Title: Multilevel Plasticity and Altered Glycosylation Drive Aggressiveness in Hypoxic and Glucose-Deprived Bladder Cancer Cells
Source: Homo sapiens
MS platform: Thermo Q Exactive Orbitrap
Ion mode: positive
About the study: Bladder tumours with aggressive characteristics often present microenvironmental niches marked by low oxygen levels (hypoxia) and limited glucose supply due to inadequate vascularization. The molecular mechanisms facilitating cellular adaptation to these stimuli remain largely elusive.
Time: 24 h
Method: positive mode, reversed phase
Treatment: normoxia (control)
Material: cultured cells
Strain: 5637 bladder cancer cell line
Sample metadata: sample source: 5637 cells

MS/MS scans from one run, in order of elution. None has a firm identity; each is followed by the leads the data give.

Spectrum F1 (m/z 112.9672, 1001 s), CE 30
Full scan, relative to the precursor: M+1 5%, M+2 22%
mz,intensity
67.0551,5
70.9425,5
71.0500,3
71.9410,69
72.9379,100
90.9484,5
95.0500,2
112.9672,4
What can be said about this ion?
Reads as inorganic or metal-containing ion.

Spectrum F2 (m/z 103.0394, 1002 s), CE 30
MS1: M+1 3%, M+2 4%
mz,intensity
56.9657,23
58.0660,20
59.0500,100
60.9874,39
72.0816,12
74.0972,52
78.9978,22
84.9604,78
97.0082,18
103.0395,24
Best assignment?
Best ion formula, uncertain: C4H7O3+. The call may need more than this one scan.

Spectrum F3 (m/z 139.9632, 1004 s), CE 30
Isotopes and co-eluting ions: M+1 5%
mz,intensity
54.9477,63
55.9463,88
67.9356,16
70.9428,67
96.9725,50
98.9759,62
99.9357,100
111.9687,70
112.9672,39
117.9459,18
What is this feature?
Reads as inorganic or metal-containing ion.

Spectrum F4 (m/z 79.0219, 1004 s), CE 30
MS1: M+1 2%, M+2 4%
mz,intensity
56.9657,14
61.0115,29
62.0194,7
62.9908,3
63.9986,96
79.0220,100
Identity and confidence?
Best ion formula, uncertain: C2H7OS+.
Structure candidates for C2H6OS [M+H]+, most likely first: 0.41 Dimethyl sulfoxide, C[S+](C)[O-]; 0.04 2-Mercaptoethanol, OCCS; 0.55 something else
Annotated peaks: 61.0115 C2H5S+ (H2O lost); 79.0220 C2H7OS+ precursor

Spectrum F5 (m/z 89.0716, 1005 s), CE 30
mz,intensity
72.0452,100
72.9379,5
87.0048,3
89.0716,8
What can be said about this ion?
Ion C3H9N2O+, likely [M+H]+ of C3H8N2O; structure open. The spectrum may be mixed.
Structure candidates for C3H8N2O [M+H]+, most likely first: 0.07 1,1-Dimethylurea, CN(C)C(N)=O; 0.07 beta-alaninamide, NCCC(N)=O; 0.86 something else
Annotated peaks: 72.0452 C3H6NO+ (NH3 lost); 89.0716 C3H9N2O+ precursor

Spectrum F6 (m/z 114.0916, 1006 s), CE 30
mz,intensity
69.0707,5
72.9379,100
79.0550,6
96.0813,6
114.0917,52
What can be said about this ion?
Best ion formula, uncertain: C6H12NO+. Much of the strong signal is not assigned to this ion. The spectrum may be mixed.

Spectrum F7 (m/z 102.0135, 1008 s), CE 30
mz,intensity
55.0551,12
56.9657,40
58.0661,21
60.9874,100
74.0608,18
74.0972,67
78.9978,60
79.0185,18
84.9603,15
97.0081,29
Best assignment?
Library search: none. No formula scored well. The spectrum may be mixed.

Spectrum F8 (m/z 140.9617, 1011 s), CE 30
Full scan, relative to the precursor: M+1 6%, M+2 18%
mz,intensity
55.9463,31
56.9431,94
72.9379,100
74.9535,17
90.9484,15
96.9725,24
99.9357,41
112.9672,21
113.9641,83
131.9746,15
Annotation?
Reads as inorganic or metal-containing ion.

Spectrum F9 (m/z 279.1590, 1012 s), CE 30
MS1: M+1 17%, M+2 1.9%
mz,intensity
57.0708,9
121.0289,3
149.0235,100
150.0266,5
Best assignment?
Tentatively Dibutyl phthalate, CCCCOC(=O)c1ccccc1C(=O)OCCCC or a related isomer (C16H22O4, [M+H]+). Class: Benzene and substituted derivatives.
Structure candidates for C16H22O4 [M+H]+, most likely first: 0.68 Dibutyl phthalate, CCCCOC(=O)c1ccccc1C(=O)OCCCC; 0.09 Diisobutyl phthalate, CC(C)COC(=O)c1ccccc1C(=O)OCC(C)C; 0.23 something else
Annotated peaks: 57.0708 C4H9+; 149.0235 C8H5O3+

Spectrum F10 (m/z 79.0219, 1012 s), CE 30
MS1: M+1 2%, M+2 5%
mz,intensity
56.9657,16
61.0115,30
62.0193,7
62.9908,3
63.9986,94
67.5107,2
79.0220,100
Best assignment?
Best ion formula, uncertain: C2H7OS+.
Structure candidates for C2H6OS [M+H]+, most likely first: 0.41 Dimethyl sulfoxide, C[S+](C)[O-]; 0.04 2-Mercaptoethanol, OCCS; 0.55 something else
Annotated peaks: 61.0115 C2H5S+ (H2O lost); 79.0220 C2H7OS+ precursor

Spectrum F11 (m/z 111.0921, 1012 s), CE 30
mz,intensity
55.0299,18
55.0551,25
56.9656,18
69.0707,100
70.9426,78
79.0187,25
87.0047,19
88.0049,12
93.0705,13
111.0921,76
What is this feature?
Best ion formula, uncertain: C6H11N2+. The call may need more than this one scan. The spectrum may be mixed.

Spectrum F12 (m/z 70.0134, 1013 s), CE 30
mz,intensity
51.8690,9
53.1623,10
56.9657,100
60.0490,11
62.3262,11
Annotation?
Reads as inorganic or metal-containing ion. This scan alone may not settle the call.

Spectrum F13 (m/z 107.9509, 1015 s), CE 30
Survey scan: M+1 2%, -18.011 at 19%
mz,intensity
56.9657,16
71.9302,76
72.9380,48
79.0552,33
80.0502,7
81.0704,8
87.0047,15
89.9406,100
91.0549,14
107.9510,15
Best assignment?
Probably not a sample metabolite as such: iron adduct ion, FeH4O3+.

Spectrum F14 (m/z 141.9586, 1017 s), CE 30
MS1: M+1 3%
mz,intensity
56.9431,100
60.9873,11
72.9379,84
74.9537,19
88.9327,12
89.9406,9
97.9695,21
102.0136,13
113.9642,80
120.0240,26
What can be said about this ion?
Reads as inorganic or metal-containing ion.

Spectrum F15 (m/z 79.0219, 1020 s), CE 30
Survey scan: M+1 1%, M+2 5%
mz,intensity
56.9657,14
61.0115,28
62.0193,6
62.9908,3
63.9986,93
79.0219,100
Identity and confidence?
Best ion formula, uncertain: C2H7OS+.
Structure candidates for C2H6OS [M+H]+, most likely first: 0.41 Dimethyl sulfoxide, C[S+](C)[O-]; 0.04 2-Mercaptoethanol, OCCS; 0.55 something else
Annotated peaks: 61.0115 C2H5S+ (H2O lost); 79.0219 C2H7OS+ precursor

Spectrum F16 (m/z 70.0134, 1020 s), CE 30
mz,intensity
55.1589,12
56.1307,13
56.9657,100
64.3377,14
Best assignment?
Reads as inorganic or metal-containing ion. This scan alone may not settle the call.

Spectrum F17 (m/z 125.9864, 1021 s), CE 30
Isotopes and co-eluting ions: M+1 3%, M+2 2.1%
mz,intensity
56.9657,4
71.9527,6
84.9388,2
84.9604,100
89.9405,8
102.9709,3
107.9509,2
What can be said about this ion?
Reads as inorganic or metal-containing ion.

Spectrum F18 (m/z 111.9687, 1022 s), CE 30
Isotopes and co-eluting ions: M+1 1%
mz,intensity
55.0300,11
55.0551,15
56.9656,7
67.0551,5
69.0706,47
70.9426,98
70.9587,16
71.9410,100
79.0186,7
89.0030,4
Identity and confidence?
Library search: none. No formula scored well.

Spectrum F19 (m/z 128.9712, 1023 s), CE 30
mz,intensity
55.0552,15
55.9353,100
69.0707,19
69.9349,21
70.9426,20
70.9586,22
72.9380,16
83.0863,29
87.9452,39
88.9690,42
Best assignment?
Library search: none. No formula scored well. The spectrum may be mixed.

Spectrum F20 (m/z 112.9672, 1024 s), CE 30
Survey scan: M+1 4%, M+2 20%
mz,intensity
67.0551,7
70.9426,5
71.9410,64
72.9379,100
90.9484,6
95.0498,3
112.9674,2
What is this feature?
Reads as inorganic or metal-containing ion.

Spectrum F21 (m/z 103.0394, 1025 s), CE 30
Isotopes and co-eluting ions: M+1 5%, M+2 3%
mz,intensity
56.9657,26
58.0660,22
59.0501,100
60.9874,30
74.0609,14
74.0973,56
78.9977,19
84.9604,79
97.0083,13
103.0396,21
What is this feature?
Best ion formula, uncertain: C4H7O3+. The call may need more than this one scan.

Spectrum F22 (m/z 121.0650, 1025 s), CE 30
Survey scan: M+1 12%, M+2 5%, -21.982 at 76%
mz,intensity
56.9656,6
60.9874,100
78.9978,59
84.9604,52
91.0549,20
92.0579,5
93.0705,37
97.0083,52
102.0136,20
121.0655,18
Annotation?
Best ion formula, uncertain: C8H9O+. The call may need more than this one scan. Much of the strong signal is not assigned to this ion.

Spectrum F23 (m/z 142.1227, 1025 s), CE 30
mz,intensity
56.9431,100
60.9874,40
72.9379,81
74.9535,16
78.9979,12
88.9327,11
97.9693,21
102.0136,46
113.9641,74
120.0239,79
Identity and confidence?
Best ion formula, uncertain: C8H16NO+. The call may need more than this one scan. Much of the strong signal is not assigned to this ion. The spectrum may be mixed.

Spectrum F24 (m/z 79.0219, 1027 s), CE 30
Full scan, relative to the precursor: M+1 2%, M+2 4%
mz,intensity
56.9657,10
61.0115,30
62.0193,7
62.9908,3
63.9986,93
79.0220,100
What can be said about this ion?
Best ion formula, uncertain: C2H7OS+.
Structure candidates for C2H6OS [M+H]+, most likely first: 0.41 Dimethyl sulfoxide, C[S+](C)[O-]; 0.04 2-Mercaptoethanol, OCCS; 0.55 something else
Annotated peaks: 61.0115 C2H5S+ (H2O lost); 79.0220 C2H7OS+ precursor

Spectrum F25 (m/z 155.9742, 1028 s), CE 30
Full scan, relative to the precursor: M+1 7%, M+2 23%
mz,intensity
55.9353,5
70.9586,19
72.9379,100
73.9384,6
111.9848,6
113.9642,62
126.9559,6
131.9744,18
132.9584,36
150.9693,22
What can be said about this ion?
Reads as inorganic or metal-containing ion.

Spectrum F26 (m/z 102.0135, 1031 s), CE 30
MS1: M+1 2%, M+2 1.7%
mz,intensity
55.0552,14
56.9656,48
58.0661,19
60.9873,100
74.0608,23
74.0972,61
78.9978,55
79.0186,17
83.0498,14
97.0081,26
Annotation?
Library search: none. No formula scored well.

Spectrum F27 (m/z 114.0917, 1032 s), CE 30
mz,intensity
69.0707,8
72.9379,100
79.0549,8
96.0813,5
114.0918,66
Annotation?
Best ion formula, uncertain: C6H12NO+. Much of the strong signal is not assigned to this ion. The spectrum may be mixed.

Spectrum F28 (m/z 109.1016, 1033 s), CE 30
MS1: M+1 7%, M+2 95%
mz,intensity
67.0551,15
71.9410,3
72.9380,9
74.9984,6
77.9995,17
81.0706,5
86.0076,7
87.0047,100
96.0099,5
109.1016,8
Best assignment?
Best ion formula, uncertain: C8H13+. The call may need more than this one scan. Much of the strong signal is not assigned to this ion.

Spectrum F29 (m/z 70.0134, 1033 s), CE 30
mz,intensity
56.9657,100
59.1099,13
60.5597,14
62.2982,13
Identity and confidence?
Reads as inorganic or metal-containing ion. This scan alone may not settle the call.

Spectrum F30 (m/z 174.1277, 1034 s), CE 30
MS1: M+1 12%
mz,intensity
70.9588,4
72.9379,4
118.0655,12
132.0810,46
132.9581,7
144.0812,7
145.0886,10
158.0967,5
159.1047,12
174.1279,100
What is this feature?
[M+H]+ of C12H15N, probably 2,2,4-Trimethyl-1,2-dihydroquinoline, CC1=CC(C)(C)Nc2ccccc21.
Structure candidates for C12H15N [M+H]+, most likely first: 0.86 2,2,4-Trimethyl-1,2-dihydroquinoline, CC1=CC(C)(C)Nc2ccccc21; 0.14 something else
Annotated peaks: 118.0655 C8H8N+ (C4H8 lost); 132.0810 C9H10N+ (C3H6 lost); 144.0812 C10H10N+ (C2H6 lost); 145.0886 C10H11N+•; 158.0967 C11H12N+ (CH4 lost); 159.1047 C11H13N+•; 174.1279 C12H16N+ precursor

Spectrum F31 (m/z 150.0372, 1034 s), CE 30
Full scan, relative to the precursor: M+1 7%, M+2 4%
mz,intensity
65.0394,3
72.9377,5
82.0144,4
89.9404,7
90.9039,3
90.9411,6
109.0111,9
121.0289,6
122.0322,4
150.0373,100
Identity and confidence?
The ion is C8H8NS+.

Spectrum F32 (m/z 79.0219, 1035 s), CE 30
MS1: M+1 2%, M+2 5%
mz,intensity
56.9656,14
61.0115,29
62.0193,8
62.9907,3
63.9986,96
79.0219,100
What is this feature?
Best ion formula, uncertain: C2H7OS+.
Structure candidates for C2H6OS [M+H]+, most likely first: 0.41 Dimethyl sulfoxide, C[S+](C)[O-]; 0.04 2-Mercaptoethanol, OCCS; 0.55 something else
Annotated peaks: 61.0115 C2H5S+ (H2O lost); 79.0219 C2H7OS+ precursor

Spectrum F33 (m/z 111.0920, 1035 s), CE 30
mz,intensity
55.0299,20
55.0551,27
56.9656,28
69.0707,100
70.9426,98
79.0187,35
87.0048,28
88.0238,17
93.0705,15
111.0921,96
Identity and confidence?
Best ion formula, uncertain: C6H11N2+. The call may need more than this one scan. The spectrum may be mixed.

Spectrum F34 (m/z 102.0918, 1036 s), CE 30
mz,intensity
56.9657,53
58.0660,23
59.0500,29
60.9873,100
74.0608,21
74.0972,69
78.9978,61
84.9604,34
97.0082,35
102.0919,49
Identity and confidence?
Best ion formula, uncertain: C5H12NO+. The call may need more than this one scan. The spectrum may be mixed.
